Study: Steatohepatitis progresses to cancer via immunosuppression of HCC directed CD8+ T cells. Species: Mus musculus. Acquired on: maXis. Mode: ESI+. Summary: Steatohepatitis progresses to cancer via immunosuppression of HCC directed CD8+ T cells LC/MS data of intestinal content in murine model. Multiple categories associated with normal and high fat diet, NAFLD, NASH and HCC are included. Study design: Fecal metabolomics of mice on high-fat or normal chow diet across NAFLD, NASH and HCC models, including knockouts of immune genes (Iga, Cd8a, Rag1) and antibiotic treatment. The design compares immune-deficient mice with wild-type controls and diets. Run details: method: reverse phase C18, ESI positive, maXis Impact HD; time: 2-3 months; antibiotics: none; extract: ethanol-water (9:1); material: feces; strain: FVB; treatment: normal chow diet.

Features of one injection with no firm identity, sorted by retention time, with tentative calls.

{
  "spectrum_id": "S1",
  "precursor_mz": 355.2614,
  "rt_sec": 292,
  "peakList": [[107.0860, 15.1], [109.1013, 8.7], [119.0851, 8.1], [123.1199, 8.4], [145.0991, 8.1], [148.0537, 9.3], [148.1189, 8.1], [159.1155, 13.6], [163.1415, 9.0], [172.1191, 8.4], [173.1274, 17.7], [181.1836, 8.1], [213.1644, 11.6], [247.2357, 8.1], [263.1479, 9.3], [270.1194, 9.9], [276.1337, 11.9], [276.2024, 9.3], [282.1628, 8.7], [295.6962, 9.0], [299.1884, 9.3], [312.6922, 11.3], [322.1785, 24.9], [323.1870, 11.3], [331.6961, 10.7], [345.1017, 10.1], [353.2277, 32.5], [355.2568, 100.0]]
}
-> Fragments with one fitting formula: 119.0851 C9H11+, 109.1013 C8H13+, 107.0860 C8H11+.

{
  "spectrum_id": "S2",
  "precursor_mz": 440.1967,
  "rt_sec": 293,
  "peakList": [[106.0486, 3.2], [117.0320, 7.1], [145.0299, 21.2], [145.0990, 3.6], [159.0814, 3.2], [162.0547, 4.0, "C9H8NO2+"], [177.0549, 100.0, "C10H9O3+"], [178.0552, 14.1], [188.1499, 3.3], [205.0565, 3.8], [211.1526, 3.8], [233.0639, 5.6], [256.2615, 3.6], [259.1350, 4.0], [264.9914, 3.5], [265.0890, 3.3], [265.1545, 5.1], [267.0683, 5.3], [279.2131, 3.6], [291.1387, 8.0, "C20H19O2+"], [307.0993, 11.2, "C22H13NO+•"], [308.0680, 7.3], [323.0967, 3.6], [325.1064, 18.8], [326.1133, 4.9], [337.1097, 4.0], [405.2672, 4.3], [438.2660, 3.8]]
}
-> Best ion formula, uncertain: C27H26N3O3+. (p = 0.57)

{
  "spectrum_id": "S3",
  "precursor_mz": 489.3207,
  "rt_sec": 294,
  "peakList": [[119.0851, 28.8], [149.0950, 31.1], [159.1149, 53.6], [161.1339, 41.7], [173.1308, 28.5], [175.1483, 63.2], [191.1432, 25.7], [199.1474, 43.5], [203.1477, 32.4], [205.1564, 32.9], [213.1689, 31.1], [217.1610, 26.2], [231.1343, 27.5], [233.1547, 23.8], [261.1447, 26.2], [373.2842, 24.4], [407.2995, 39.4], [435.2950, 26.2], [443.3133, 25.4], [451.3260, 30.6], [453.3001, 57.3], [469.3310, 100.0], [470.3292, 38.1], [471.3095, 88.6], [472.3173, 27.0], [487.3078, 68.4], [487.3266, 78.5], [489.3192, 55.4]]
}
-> Best ion formula, uncertain: C29H45O6+.

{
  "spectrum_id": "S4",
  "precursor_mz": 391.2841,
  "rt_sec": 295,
  "peakList": [[119.0864, 4.7], [121.1005, 4.8, "C9H13+"], [133.1030, 12.0], [135.1180, 6.7], [147.1167, 5.1, "C11H15+"], [157.1010, 6.6, "C12H13+"], [159.1162, 12.7, "C12H15+"], [161.1302, 10.8], [173.1342, 8.2], [181.1225, 8.1, "C11H17O2+"], [185.1303, 6.1], [193.1212, 5.6, "C12H17O2+"], [195.1401, 7.3], [213.1694, 4.9], [227.1719, 6.5], [235.1675, 4.6], [259.0947, 6.9], [277.1044, 13.3], [292.1321, 15.2], [330.2392, 5.1], [337.2542, 10.4], [353.2498, 5.7], [355.2632, 100.0, "C24H35O2+ (2 H2O lost)"], [356.2663, 23.4], [373.2719, 72.9, "C24H37O3+ (H2O lost)"], [374.2753, 22.6], [375.2791, 6.4], [391.2817, 5.8, "C24H39O4+ precursor"]]
}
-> Ion formula C24H39O4+; adduct and structure open. This scan alone may not settle the call. (p = 0.92)

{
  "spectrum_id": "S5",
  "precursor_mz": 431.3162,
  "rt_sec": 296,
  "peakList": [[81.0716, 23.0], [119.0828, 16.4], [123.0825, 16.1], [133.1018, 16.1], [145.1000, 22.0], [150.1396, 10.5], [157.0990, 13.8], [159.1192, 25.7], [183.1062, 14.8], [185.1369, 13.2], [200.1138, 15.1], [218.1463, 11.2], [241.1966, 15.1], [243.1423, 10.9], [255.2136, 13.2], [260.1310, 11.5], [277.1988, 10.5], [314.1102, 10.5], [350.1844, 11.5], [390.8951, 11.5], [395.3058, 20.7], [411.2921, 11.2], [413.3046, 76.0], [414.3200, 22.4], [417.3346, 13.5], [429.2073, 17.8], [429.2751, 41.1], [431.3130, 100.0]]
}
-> Ion formula C27H43O4+; adduct and structure open. Some main peaks are unassigned, so the spectrum may be mixed.

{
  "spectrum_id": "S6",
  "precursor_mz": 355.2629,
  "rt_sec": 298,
  "peakList": [[81.0698, 3.2, "C6H9+"], [93.0695, 3.0, "C7H9+"], [105.0694, 3.4, "C8H9+"], [107.0850, 5.4, "C8H11+"], [119.0848, 4.8, "C9H11+"], [133.1006, 7.5, "C10H13+"], [145.1003, 3.5, "C11H13+"], [147.1164, 5.2, "C11H15+"], [149.1300, 4.2], [157.1015, 4.0, "C12H13+"], [159.1176, 10.3, "C12H15+"], [161.1326, 7.9, "C12H17+"], [173.1333, 4.4], [185.1343, 5.2], [187.1515, 3.0], [199.1488, 3.7, "C15H19+"], [207.1340, 3.8], [211.1479, 3.2, "C16H19+"], [213.1639, 6.3, "C16H21+"], [215.1767, 4.2], [227.1805, 3.3], [239.1780, 3.3, "C18H23+"], [265.2550, 2.9], [273.1868, 3.9], [319.2435, 3.3], [337.2513, 7.9, "C24H33O+ (H2O lost)"], [338.2363, 2.6], [355.2621, 100.0, "C24H35O2+ precursor"]]
}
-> C24H35O2+; most likely C24H38O4 as [M+H-2H2O]+. No structure assigned. Likely class: Steroids and steroid derivatives. (p = 0.74)

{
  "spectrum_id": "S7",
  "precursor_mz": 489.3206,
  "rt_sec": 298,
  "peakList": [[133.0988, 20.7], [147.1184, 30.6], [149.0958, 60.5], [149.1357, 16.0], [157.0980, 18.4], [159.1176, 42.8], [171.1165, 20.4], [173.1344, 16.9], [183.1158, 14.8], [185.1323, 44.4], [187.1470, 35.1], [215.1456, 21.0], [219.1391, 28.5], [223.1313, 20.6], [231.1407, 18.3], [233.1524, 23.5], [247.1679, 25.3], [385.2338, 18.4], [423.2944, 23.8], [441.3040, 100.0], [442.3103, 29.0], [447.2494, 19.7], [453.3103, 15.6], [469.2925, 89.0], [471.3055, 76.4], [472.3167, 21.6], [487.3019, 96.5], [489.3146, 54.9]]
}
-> Fragments with one fitting formula: 171.1165 C13H15+, 149.0958 C10H13O+.

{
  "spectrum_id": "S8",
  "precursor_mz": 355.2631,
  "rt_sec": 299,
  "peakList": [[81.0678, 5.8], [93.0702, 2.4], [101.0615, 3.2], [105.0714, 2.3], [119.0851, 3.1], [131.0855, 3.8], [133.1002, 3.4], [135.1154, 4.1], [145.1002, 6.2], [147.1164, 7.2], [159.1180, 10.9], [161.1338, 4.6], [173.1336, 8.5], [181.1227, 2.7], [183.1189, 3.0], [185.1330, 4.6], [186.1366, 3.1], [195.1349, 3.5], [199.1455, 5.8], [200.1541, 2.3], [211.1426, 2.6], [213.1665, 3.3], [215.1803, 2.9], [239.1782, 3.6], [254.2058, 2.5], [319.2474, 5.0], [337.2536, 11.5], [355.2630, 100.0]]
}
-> Ion formula C24H35O2+; adduct and structure open. May be an in-source fragment.

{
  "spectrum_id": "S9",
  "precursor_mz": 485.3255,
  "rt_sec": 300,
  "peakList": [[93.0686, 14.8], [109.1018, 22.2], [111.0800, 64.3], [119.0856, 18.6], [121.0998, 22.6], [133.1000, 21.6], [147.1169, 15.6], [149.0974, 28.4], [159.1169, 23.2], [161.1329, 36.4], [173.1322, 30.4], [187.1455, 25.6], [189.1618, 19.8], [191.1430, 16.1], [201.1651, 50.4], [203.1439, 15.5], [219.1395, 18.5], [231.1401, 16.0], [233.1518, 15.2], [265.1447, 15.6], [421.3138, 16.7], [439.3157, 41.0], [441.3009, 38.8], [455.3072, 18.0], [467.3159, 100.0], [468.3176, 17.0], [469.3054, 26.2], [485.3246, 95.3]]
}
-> Ion formula C30H45O5+; adduct and structure open. This scan alone may not settle the call.

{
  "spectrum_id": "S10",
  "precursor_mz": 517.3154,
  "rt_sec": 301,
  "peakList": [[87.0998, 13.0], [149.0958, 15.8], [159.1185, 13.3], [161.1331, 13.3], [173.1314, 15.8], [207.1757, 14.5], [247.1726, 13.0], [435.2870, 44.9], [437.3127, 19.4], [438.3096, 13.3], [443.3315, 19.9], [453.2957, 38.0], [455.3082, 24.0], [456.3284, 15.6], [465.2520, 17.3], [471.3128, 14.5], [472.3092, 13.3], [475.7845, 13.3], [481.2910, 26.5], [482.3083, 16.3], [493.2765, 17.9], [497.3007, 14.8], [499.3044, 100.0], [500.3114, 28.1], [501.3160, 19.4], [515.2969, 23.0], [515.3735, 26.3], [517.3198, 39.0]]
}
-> Precursor loses H2O to 499.3044. Fragments with one fitting formula: 173.1314 C13H17+, 161.1331 C12H17+, 149.0958 C10H13O+.

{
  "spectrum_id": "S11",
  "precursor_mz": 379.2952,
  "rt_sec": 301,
  "peakList": [[117.0701, 1.5], [123.1164, 1.5], [147.0804, 3.5, "C10H11O+"], [151.0753, 2.7, "C9H11O2+"], [161.0970, 1.8], [163.0723, 1.9], [175.0765, 3.1], [175.1132, 1.7], [185.0977, 1.8], [189.0904, 2.1, "C12H13O2+"], [203.1083, 1.6], [227.1785, 1.7], [245.1917, 4.2], [255.1743, 2.3], [273.1859, 6.3], [290.2089, 1.8], [344.2585, 13.5, "C22H34NO2+ (H2O + NH3 lost)"], [345.2615, 3.0], [361.2855, 47.0, "C22H37N2O2+ (H2O lost)"], [362.2878, 13.6], [363.2953, 1.7], [379.2951, 100.0, "C22H39N2O3+ precursor"]]
}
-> Best ion formula, uncertain: C22H39N2O3+. This scan alone may not settle the call. (p = 0.87)

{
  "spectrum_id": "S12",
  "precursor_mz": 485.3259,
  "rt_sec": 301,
  "peakList": [[109.1016, 16.6, "C8H13+"], [111.0793, 34.2, "C7H11O+"], [119.0851, 19.4, "C9H11+"], [131.0848, 20.8, "C10H11+"], [133.1009, 30.7, "C10H13+"], [135.1189, 23.3], [145.1000, 33.5, "C11H13+"], [149.0962, 30.2, "C10H13O+"], [159.1179, 34.6], [161.1321, 51.4, "C12H17+"], [173.1311, 78.8], [175.1476, 22.2, "C13H19+"], [183.1197, 21.0], [187.1488, 35.0, "C14H19+"], [189.1624, 30.7], [201.1644, 48.3, "C15H21+"], [202.1680, 17.2], [203.1794, 20.4, "C15H23+"], [217.1612, 17.7], [219.1726, 21.4], [221.1880, 22.0], [247.1688, 17.2, "C16H23O2+"], [439.3143, 24.1], [441.2941, 40.9], [467.3147, 86.2, "C30H43O4+ (H2O lost)"], [468.3190, 32.2], [469.2929, 19.9, "C29H41O5+ (CH4 lost)"], [485.3246, 100.0, "C30H45O5+ precursor"]]
}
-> Ion formula C30H45O5+; adduct and structure open. This scan alone may not settle the call. (p = 0.96)

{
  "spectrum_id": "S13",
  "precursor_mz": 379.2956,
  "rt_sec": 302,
  "peakList": [[123.1160, 1.9, "C9H15+"], [129.0700, 1.4], [147.0813, 2.0], [151.0763, 2.4], [163.0763, 2.1], [175.0754, 2.7, "C11H11O2+"], [175.1105, 2.1], [189.1293, 1.3], [227.1793, 1.9], [245.1890, 3.6, "C17H25O+"], [255.1742, 2.0], [273.1842, 6.1], [290.2119, 1.9, "C18H28NO2+ (C4H11NO lost)"], [344.2584, 10.7, "C22H34NO2+ (H2O + NH3 lost)"], [345.2629, 3.3], [361.2846, 43.7, "C22H37N2O2+ (H2O lost)"], [362.2879, 11.7], [363.2943, 1.3], [379.2958, 100.0, "C22H39N2O3+ precursor"]]
}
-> C22H39N2O3+; most likely C22H38N2O3 as [M+H]+. No structure assigned. (p = 0.80)

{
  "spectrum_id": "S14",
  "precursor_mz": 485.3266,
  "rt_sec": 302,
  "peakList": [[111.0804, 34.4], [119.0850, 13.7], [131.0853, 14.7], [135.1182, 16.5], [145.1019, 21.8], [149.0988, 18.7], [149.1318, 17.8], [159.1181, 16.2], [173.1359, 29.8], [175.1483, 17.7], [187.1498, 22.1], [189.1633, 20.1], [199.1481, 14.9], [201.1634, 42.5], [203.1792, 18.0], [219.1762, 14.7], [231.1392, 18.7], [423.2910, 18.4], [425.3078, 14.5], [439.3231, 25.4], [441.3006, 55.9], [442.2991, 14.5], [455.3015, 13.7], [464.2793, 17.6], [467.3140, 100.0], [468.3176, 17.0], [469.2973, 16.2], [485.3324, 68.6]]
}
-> Precursor loses H2O to 467.3140. Fragments with one fitting formula: 149.1318 C11H17+, 131.0853 C10H11+, 119.0850 C9H11+, 111.0804 C7H11O+.

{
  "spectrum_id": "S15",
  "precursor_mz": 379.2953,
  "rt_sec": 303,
  "peakList": [[81.0685, 1.7], [129.0701, 2.0, "C10H9+"], [147.0796, 3.5, "C10H11O+"], [151.0754, 2.2, "C9H11O2+"], [163.0757, 2.7, "C10H11O2+"], [175.0767, 2.4], [175.1109, 1.7], [245.1919, 2.9], [273.1842, 3.6], [290.2117, 2.6, "C18H28NO2+ (C4H11NO lost)"], [344.2585, 10.9, "C22H34NO2+ (H2O + NH3 lost)"], [345.2634, 1.9], [361.2851, 50.5, "C22H37N2O2+ (H2O lost)"], [362.2859, 11.0], [363.2938, 1.8], [379.2957, 100.0, "C22H39N2O3+ precursor"]]
}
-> C22H39N2O3+; most likely C22H38N2O3 as [M+H]+. No structure assigned. (p = 0.80)

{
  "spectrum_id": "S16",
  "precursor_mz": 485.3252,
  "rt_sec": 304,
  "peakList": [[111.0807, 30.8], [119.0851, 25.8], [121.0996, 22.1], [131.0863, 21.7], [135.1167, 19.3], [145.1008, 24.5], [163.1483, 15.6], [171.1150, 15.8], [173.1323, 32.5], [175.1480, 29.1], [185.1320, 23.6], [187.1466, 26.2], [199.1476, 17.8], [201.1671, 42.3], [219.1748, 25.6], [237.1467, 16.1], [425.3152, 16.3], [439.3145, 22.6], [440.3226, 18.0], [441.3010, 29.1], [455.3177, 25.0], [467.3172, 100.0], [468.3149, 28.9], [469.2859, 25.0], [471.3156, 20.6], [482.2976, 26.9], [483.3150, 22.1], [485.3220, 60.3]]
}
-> Fragments with one fitting formula: 173.1323 C13H17+, 163.1483 C12H19+, 145.1008 C11H13+, 135.1167 C10H15+, 119.0851 C9H11+, 111.0807 C7H11O+.

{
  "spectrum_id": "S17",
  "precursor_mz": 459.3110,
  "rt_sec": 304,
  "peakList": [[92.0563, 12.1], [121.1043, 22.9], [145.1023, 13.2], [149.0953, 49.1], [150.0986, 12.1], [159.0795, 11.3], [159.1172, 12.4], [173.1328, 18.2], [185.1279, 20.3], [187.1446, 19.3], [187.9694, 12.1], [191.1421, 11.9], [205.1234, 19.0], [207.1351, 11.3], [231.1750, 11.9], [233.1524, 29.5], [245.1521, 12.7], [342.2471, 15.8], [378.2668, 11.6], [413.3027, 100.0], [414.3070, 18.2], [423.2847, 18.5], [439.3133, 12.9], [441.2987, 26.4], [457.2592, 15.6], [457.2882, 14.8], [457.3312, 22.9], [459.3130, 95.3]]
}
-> Precursor loses H2O to 441.2987. Fragments with one fitting formula: 173.1328 C13H17+, 159.1172 C12H15+.

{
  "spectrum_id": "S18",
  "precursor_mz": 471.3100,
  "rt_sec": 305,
  "peakList": [[119.0860, 10.4, "C9H11+"], [121.1011, 21.0, "C9H13+"], [133.0996, 14.6], [145.1019, 13.9, "C11H13+"], [147.1160, 14.9, "C11H15+"], [159.1173, 29.4, "C12H15+"], [161.1341, 11.3], [163.1494, 30.2], [173.1324, 12.5, "C13H17+"], [174.1360, 10.0], [175.1504, 20.6], [185.1306, 9.6], [187.1479, 32.5, "C14H19+"], [191.1420, 10.4, "C13H19O+"], [201.1641, 10.3, "C15H21+"], [219.1371, 14.9, "C14H19O2+"], [259.1694, 10.7, "C17H23O2+"], [407.2943, 34.9, "C28H39O2+ (CH2O2 + H2O lost)"], [408.2995, 12.4], [425.3049, 99.7, "C28H41O3+ (CH2O2 lost)"], [426.3072, 19.2], [435.2879, 10.2, "C29H39O3+ (2 H2O lost)"], [441.2994, 40.2, "C28H41O4+ (CH2O lost)"], [442.3040, 10.0], [453.2997, 94.5, "C29H41O4+ (H2O lost)"], [454.3011, 22.1], [465.2469, 9.2], [471.3091, 100.0]]
}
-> C29H43O5+; most likely C29H42O5 as [M+H]+. No structure assigned. (p = 0.90)

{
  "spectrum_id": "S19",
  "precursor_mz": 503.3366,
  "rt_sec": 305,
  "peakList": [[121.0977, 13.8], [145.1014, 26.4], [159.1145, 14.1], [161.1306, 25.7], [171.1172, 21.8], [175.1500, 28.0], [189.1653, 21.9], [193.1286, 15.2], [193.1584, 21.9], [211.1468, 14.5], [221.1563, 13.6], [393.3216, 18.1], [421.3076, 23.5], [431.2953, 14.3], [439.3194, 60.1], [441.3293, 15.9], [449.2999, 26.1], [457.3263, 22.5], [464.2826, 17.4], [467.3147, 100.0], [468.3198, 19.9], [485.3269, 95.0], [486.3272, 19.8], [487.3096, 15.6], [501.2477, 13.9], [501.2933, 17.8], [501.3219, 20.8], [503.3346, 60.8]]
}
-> Ion formula C30H47O6+; adduct and structure open.
